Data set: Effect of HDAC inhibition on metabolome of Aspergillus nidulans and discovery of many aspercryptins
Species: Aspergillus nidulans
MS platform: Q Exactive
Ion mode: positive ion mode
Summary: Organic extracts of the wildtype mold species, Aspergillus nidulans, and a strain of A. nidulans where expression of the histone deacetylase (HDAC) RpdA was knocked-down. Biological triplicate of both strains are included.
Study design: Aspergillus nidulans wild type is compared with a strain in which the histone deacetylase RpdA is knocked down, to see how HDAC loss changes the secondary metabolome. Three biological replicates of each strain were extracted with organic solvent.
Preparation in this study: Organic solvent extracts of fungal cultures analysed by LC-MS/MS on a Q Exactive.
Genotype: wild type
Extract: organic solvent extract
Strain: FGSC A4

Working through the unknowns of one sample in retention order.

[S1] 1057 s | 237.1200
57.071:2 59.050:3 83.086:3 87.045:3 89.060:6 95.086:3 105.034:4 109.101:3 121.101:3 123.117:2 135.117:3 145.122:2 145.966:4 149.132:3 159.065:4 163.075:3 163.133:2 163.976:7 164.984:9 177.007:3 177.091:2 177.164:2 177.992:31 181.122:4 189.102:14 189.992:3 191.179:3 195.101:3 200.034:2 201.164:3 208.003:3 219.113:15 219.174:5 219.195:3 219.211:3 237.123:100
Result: Low-mass fragments fit 163.133 C8H19O3+, 109.101 C8H13+, 95.086 C7H11+, 89.060 C4H9O2+, 87.045 C4H7O2+, 83.086 C6H11+, 59.050 C3H7O+. Possible markers: 89.060 (polyethylene glycol unit).

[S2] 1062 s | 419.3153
57.071:22[C4H9+] 71.086:86[C5H11+] 85.102:61[C6H13+] 127.148:3 149.023:100[C8H5O3+] 167.034:9[C8H7O4+]
Result: Ion C26H43O4+, likely [M+H]+ of C26H42O4; structure open. Class: Benzene and substituted derivatives. (p = 0.99).
Possible structures for C26H42O4 [M+H]+ (probability): Diisononyl phthalate, CC(C)CCCCCCOC(=O)c1ccccc1C(=O)OCCCCCCC(C)C (0.30); Bis(3,5,5-trimethylhexyl) phthalate, CC(CCOC(=O)c1ccccc1C(=O)OCCC(C)CC(C)(C)C)CC(C)(C)C (0.05); bis(2,4-dimethylheptyl) benzene-1,2-dicarboxylate, CCCC(C)CC(C)COC(=O)c1ccccc1C(=O)OCC(C)CC(C)CCC (0.03); something else (0.62)

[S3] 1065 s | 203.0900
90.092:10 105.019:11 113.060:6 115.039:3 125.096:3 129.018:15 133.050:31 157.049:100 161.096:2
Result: Precursor loses C2H6O to 157.049. Low-mass fragments fit 113.060 C6H9O2+, 105.019 C3H5O4+.

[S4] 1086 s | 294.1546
101.060:11[C5H9O2+] 149.023:3 157.049:100[C7H9O4+] 203.091:26[C9H15O5+ (C3H9NO2 lost)] 213.076:2
Result: Likely Triethyl citrate, CCOC(=O)CC(O)(CC(=O)OCC)C(=O)OCC or a close isomer (C12H20O7, [M+NH4]+). Class: Carboxylic acids and derivatives. (p = 0.88).
Possible structures for C12H20O7 [M+NH4]+ (probability): Triethyl citrate, CCOC(=O)CC(O)(CC(=O)OCC)C(=O)OCC (0.43); something else (0.57)

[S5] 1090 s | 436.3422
57.071:6[C4H9+] 71.086:19[C5H11+] 98.985:8 149.023:100[C8H5O3+] 150.027:4 157.083:4 167.034:29[C8H7O4+]
Result: Ion C26H46NO4+, likely [M+NH4]+ of C26H42O4; structure open. Class: Benzene and substituted derivatives. (p = 0.92).
Possible structures for C26H42O4 [M+NH4]+ (probability): Dinonyl phthalate, CCCCCCCCCOC(=O)c1ccccc1C(=O)OCCCCCCCCC (0.11); Octyl decyl phthalate, CCCCCCCCCCOC(=O)c1ccccc1C(=O)OCCCCCCCC (0.05); 1-O-heptyl 2-O-undecyl benzene-1,2-dicarboxylate, CCCCCCCCCCCOC(=O)c1ccccc1C(=O)OCCCCCCC (0.04); bis(2-ethylheptyl) benzene-1,2-dicarboxylate, CCCCCC(CC)COC(=O)c1ccccc1C(=O)OCC(CC)CCCCC (0.03); something else (0.77)

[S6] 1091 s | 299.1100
57.071:4[C4H9+] 69.071:3[C5H9+] 71.086:8[C5H11+] 81.070:4[C6H9+] 83.086:4[C6H11+] 85.076:1 85.102:5[C6H13+] 87.045:1[C4H7O2+] 89.060:9[C4H9O2+] 95.086:5[C7H11+] 97.102:3[C7H13+] 99.044:3[C5H7O2+] 103.076:2[C5H11O2+] 109.101:3[C8H13+] 111.117:3[C8H15+] 113.964:1 121.101:1[C9H13+] 123.117:3[C9H15+] 133.086:9[C6H13O3+] 137.133:1[C10H17+] 149.133:1 177.112:3[C8H17O4+] 211.057:5[C8H12NaO5+ (C4H8O2 lost)] 220.069:4 230.053:1 238.079:4 245.226:1 257.247:7 262.079:1 263.236:2 271.079:4[C10H16NaO7+ (C2H4 lost)] 280.905:2 281.051:6 282.051:2 283.175:9 299.110:100[precursor]
Result: Ion C12H20NaO7+, likely [M+Na]+ of C12H20O7; structure open. (p = 0.78)

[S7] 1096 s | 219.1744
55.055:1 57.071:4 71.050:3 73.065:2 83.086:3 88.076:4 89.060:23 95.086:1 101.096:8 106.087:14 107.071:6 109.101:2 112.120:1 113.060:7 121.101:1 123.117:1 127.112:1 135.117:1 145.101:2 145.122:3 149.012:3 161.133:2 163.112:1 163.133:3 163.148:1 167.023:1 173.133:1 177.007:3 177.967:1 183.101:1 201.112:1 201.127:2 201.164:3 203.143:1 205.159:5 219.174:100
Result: Tentative composition C15H23O+.

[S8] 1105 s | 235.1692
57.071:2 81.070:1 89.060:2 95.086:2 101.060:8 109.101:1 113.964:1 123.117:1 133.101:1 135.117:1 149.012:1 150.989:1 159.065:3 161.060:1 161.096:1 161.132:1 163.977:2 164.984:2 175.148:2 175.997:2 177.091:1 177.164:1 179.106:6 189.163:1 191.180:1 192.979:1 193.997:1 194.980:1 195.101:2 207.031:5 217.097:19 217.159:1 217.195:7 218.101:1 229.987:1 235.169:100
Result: Ion C15H23O2+, likely [M+H]+ of C15H22O2; structure open.

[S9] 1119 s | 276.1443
57.071:6[C4H9+] 129.018:3 133.050:4 149.023:53[C8H5O3+] 157.049:100[C7H9O4+] 158.053:11 185.044:2 203.091:4
Result: Tentative composition C12H22NO6+. (p = 0.80)

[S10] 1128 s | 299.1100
57.071:6[C4H9+] 69.071:4[C5H9+] 71.086:6[C5H11+] 81.071:4[C6H9+] 83.086:4[C6H11+] 85.077:1 85.102:7[C6H13+] 87.045:3[C4H7O2+] 89.060:4[C4H9O2+] 95.086:4[C7H11+] 97.102:3[C7H13+] 99.045:1[C5H7O2+] 103.076:3[C5H11O2+] 109.101:3[C8H13+] 111.081:1[C7H11O+] 111.117:3[C8H15+] 121.101:1[C9H13+] 123.117:3[C9H15+] 133.086:2[C6H13O3+] 135.117:1[C10H15+] 145.122:1[C8H17O2+] 149.133:1 163.148:2 211.058:6[C8H12NaO5+ (C4H8O2 lost)] 220.068:1 225.073:1[C9H14NaO5+ (C3H6O2 lost)] 238.079:1 245.227:1 257.247:8 263.201:1 263.237:1 271.079:5[C10H16NaO7+ (C2H4 lost)] 280.905:1 281.051:6 282.051:1 299.110:100[precursor]
Result: Ion formula C12H20NaO7+; adduct and structure open. (p = 0.90)

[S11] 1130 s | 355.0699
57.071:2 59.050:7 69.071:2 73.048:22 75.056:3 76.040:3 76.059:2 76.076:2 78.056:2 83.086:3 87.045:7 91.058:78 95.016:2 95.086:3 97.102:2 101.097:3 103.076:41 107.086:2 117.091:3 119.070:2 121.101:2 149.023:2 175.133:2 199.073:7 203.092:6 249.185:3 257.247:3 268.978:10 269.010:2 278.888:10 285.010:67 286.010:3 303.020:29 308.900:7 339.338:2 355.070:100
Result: Low-mass fragments fit 103.076 C5H11O2+, 87.045 C4H7O2+.

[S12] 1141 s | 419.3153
57.071:23[C4H9+] 71.086:87[C5H11+] 85.102:62[C6H13+] 127.148:4[C9H19+] 149.023:100[C8H5O3+] 167.034:8[C8H7O4+]
Result: Ion C26H43O4+, likely [M+H]+ of C26H42O4; structure open. Class: Benzene and substituted derivatives. (p = 0.99).
Possible structures for C26H42O4 [M+H]+ (probability): Diisononyl phthalate, CC(C)CCCCCCOC(=O)c1ccccc1C(=O)OCCCCCCC(C)C (0.30); Bis(3,5,5-trimethylhexyl) phthalate, CC(CCOC(=O)c1ccccc1C(=O)OCCC(C)CC(C)(C)C)CC(C)(C)C (0.05); bis(2,4-dimethylheptyl) benzene-1,2-dicarboxylate, CCCC(C)CC(C)COC(=O)c1ccccc1C(=O)OCC(C)CC(C)CCC (0.03); something else (0.62)

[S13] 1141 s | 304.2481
69.071:14[C5H9+] 111.117:100[C8H15+] 112.120:2 113.060:4[C6H9O2+] 199.169:18[C12H23O2+]
Result: Likely 2,2,4-Trimethyl-1,3-pentadienol diisobutyrate, CC(C)C(=O)OCC(C)(C)C(OC(=O)C(C)C)C(C)C or a close isomer (C16H30O4, [M+NH4]+). Class: Carboxylic acids and derivatives. (p = 0.86).
Possible structures for C16H30O4 [M+NH4]+ (probability): 2,2,4-Trimethyl-1,3-pentadienol diisobutyrate, CC(C)C(=O)OCC(C)(C)C(OC(=O)C(C)C)C(C)C (0.43); (3-butanoyloxy-2,2,4-trimethylpentyl) butanoate, CCCC(=O)OCC(C)(C)C(OC(=O)CCC)C(C)C (0.04); something else (0.53)

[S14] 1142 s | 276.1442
57.071:9[C4H9+] 129.018:3 133.050:4 149.023:74[C8H5O3+] 157.049:100[C7H9O4+] 158.053:12 167.034:3 203.091:4
Result: Tentative composition C12H22NO6+. (p = 0.80)

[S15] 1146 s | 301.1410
57.071:1[C4H9+] 69.071:1[C5H9+] 71.086:3[C5H11+] 81.070:1[C6H9+] 83.086:3[C6H11+] 85.102:1[C6H13+] 86.097:1 87.045:1[C4H7O2+] 89.060:12 95.086:2[C7H11+] 109.102:3[C8H13+] 111.117:1[C8H15+] 113.060:1[C6H9O2+] 121.101:1[C9H13+] 123.117:1[C9H15+] 125.096:1[C8H13O+] 133.086:12 149.133:1[C11H17+] 166.980:1 171.102:1[C9H15O3+] 173.133:4[C13H17+] 177.112:6 189.113:1[C9H17O4+] 189.123:2 224.899:1 237.908:1 245.078:4 246.230:1 254.888:1 255.210:1 283.175:9 283.243:1 283.263:1 284.128:1 284.179:1 301.141:100[precursor]
Result: Tentative composition C16H22NaO4+. (p = 0.80)

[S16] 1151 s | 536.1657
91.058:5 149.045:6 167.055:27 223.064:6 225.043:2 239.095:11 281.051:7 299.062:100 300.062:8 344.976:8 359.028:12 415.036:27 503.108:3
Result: Likely siloxane background ion. (p = 0.95)
